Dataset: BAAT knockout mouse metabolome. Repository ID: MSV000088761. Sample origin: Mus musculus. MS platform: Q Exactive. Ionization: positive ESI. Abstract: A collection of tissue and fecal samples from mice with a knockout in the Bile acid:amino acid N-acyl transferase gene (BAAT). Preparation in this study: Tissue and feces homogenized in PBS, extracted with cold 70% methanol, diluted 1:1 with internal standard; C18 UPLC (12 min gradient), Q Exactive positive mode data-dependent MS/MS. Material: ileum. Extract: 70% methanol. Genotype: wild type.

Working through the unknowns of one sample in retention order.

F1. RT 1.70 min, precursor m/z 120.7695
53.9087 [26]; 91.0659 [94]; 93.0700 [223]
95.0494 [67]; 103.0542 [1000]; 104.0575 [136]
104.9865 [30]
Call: No formula scored well. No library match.

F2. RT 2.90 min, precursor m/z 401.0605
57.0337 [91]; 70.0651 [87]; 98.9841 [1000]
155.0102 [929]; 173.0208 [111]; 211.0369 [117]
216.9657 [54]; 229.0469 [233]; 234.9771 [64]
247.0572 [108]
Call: [M+H]+ of C9H22O13P2; best candidate, uncertain: bis(glycerophospho)glycerol, O=P(O)(OCC(O)CO)OCC(O)COP(=O)(O)OCC(O)CO. (p = 0.62).
Assigned peaks: m/z 57.0337 C3H5O+ | m/z 98.9841 H4O4P+ | m/z 155.0102 C3H8O5P+ | m/z 173.0208 C3H10O6P+ | m/z 211.0369 C6H12O6P+ | m/z 216.9657 C3H7O7P2+ | m/z 229.0469 C6H14O7P+ | m/z 234.9771 C3H9O8P2+ | m/z 247.0572 C6H16O8P+
Chance of each structure for C9H22O13P2 [M+H]+: bis(glycerophospho)glycerol, O=P(O)(OCC(O)CO)OCC(O)COP(=O)(O)OCC(O)CO: 0.62 | O=P(O)(OCC(O)CO)OP(=O)(OCC(O)CO)OCC(O)CO: 0.08 | not listed: 0.30

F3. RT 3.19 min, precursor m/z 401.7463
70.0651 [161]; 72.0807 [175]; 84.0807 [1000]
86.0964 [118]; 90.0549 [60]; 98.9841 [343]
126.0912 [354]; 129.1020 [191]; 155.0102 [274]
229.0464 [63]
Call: Small ions: 129.1020 C6H13N2O+, 126.0912 C7H12NO+, 90.0549 C3H8NO2+, 86.0964 C5H12N+, 84.0807 C5H10N+, 72.0807 C4H10N+, 70.0651 C4H8N+. Commonly read as 84.0807 (lysine or pipecolate immonium), 70.0651 (proline immonium), though other structures fit. No formula scored well. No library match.

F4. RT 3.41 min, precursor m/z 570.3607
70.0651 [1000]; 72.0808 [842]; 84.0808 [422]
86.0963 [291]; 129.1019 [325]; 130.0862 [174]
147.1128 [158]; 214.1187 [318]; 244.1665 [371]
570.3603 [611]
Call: Small ions: 147.1128 C6H15N2O2+, 130.0862 C6H12NO2+, 129.1019 C6H13N2O+, 86.0963 C5H12N+, 84.0808 C5H10N+, 72.0808 C4H10N+, 70.0651 C4H8N+. Commonly read as 86.0963 (leucine or isoleucine immonium), 84.0808 (lysine or pipecolate immonium), 70.0651 (proline immonium), though other structures fit. No formula scored well. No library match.

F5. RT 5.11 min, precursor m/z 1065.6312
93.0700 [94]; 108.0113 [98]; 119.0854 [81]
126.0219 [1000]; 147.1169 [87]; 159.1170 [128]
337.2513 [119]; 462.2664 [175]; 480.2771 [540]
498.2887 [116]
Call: Small ions: 159.1170 C12H15+, 147.1169 C11H15+, 119.0854 C9H11+, 93.0700 C7H9+. No formula scored well. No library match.

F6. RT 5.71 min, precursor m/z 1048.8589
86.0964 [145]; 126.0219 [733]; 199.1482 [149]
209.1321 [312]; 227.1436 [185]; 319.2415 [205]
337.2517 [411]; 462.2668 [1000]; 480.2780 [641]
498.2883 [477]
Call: Small ions: 86.0964 C5H12N+. No formula scored well. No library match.

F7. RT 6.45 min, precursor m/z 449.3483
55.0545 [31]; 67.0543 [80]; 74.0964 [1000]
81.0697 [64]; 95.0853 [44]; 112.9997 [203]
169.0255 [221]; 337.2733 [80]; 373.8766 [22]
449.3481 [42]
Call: Small ions: 81.0697 C6H9+, 74.0964 C4H12N+, 67.0543 C5H7+. Candidate ion formulas, none certain: C25H45N4O3+ (score 0.33, explains 63%). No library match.

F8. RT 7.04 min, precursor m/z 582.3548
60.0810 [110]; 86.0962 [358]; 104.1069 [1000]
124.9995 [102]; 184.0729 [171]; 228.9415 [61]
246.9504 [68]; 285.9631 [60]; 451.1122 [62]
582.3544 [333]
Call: Tentatively the lipid LPC 23:6 (C31H53NO7P, [M]+). (p = 0.61).
Assigned peaks: m/z 60.0810 C3H10N+ | m/z 86.0962 C5H12N+ | m/z 104.1069 C5H14NO+ | m/z 124.9995 C2H6O4P+ | m/z 184.0729 C5H15NO4P+ | m/z 582.3544 precursor

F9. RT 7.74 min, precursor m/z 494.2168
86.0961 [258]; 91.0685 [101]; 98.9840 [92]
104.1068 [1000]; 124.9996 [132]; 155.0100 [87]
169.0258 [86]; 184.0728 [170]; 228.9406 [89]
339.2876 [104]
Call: Small ions: 104.1068 C5H14NO+, 86.0961 C5H12N+. Commonly read as 104.1068 (choline), though other structures fit. No formula scored well. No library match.

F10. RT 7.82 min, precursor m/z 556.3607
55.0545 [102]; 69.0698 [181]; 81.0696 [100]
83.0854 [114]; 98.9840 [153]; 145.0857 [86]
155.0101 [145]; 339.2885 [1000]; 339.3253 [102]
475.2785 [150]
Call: Probably LPG 20:1, C26H51O9P, as [M+NH4]+. (p = 0.74).
Assigned peaks: m/z 55.0545 C4H7+ | m/z 69.0698 C5H9+ | m/z 81.0696 C6H9+ | m/z 83.0854 C6H11+ | m/z 98.9840 H4O4P+ | m/z 145.0857 C7H13O3+ | m/z 155.0101 C3H8O5P+ | m/z 339.2885 C21H39O3+ | m/z 339.3253 C22H43O2+

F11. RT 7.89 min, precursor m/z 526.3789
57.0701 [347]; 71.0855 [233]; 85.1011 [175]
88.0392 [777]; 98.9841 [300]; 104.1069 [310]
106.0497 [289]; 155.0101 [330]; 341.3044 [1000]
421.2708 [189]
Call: Small ions: 106.0497 C3H8NO3+, 104.1069 C5H14NO+, 88.0392 C3H6NO2+, 85.1011 C6H13+, 71.0855 C5H11+, 57.0701 C4H9+. Commonly read as 104.1069 (choline), though other structures fit. No formula scored well. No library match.

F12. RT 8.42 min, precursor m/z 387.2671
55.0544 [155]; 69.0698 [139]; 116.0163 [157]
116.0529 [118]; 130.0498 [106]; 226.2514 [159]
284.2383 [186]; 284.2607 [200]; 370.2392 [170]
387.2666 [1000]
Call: Small ions: 130.0498 C5H8NO3+, 69.0698 C5H9+, 55.0544 C4H7+. No formula scored well. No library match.

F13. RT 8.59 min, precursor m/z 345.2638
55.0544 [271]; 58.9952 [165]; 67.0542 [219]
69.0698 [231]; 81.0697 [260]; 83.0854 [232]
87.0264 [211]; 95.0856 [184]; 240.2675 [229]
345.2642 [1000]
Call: Best ion formula, uncertain: C19H37O5+.

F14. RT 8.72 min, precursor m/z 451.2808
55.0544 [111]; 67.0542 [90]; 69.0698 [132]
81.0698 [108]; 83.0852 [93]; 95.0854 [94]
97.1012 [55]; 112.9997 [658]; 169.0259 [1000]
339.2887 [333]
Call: [M+H]+ of C22H43O7P; a weak lead is CCCCCCCCC=CCCCCCCCC(=O)OCC(O)COP(=O)(O)OC or something close to it. Class: Glycerophospholipids. (p = 0.50).
Assigned peaks: m/z 55.0544 C4H7+ | m/z 67.0542 C5H7+ | m/z 69.0698 C5H9+ | m/z 81.0698 C6H9+ | m/z 83.0852 C6H11+ | m/z 95.0854 C7H11+ | m/z 97.1012 C7H13+ | m/z 112.9997 CH6O4P+ | m/z 169.0259 C4H10O5P+ | m/z 339.2887 C21H39O3+
Chance of each structure for C22H43O7P [M+H]+: CCCCCCCCC=CCCCCCCCC(=O)OCC(O)COP(=O)(O)OC: 0.50 | CCCCCCCCC=CCCCCCCCC(=O)OC(CO)COP(=O)(O)OC: 0.07 | not listed: 0.43

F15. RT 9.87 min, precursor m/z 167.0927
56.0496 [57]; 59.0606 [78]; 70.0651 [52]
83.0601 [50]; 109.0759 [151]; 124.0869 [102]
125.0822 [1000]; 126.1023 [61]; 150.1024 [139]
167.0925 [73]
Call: Ion C7H11N4O+, likely [M+H]+ of C7H10N4O; structure open. Class: Organonitrogen compounds. (p = 0.90).
Assigned peaks: m/z 56.0496 C3H6N+ | m/z 59.0606 C2H7N2+ | m/z 70.0651 C4H8N+ | m/z 83.0601 C4H7N2+ | m/z 109.0759 C6H9N2+ | m/z 124.0869 C6H10N3+ | m/z 125.0822 C5H9N4+ | m/z 167.0925 precursor
Chance of each structure for C7H10N4O [M+H]+: CC(=O)Nc1nc(C)nc(C)n1 (in silico): 0.09 | CC(=O)Nc1nnc(C)c(C)n1 (in silico): 0.05 | N-(4-amino-2-methylpyrimidin-5-yl)acetamide, CC(=O)Nc1cnc(C)nc1N: 0.04 | not listed: 0.82
